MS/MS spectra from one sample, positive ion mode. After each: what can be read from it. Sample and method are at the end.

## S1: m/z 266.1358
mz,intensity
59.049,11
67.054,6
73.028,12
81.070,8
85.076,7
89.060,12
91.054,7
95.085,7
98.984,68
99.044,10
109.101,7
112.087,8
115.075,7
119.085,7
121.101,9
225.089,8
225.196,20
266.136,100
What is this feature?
Low-mass fragments fit 121.101 C9H13+, 115.075 C6H11O2+, 112.087 C5H10N3+, 109.101 C8H13+, 99.044 C5H7O2+, 95.085 C7H11+, 89.060 C4H9O2+, 85.076 C4H9N2+, 81.070 C6H9+, 73.028 C3H5O2+, 67.054 C5H7+, 59.049 C3H7O+. tR 593 s.

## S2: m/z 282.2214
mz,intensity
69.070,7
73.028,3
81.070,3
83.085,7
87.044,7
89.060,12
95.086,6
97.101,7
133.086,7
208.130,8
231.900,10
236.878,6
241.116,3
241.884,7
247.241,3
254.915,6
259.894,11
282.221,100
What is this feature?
Best ion formula, uncertain: C20H28N+. The call may need more than this one scan. tR 591 s.

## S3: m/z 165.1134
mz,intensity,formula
59.061,6,C2H7N2+
83.060,20,C4H7N2+ (loss of C4H6N2)
83.930,2,
100.024,4,
107.060,56,C6H7N2+ (loss of C2H6N2)
115.964,4,
118.035,2,
123.970,2,
124.087,72,C6H10N3+ (loss of C2H3N)
124.956,3,
124.978,3,
125.071,4,
125.082,10,C5H9N4+ (loss of C3H4)
138.957,4,
142.967,100,
148.087,97,C8H10N3+ (loss of NH3)
149.092,5,
165.113,80,precursor
What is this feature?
Composition C8H13N4+; not identified further. tR 729 s.

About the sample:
Mass spectrometer: Q Exactive
Method: C18 positive ESI Q Exactive Plus
Run type: blank
Data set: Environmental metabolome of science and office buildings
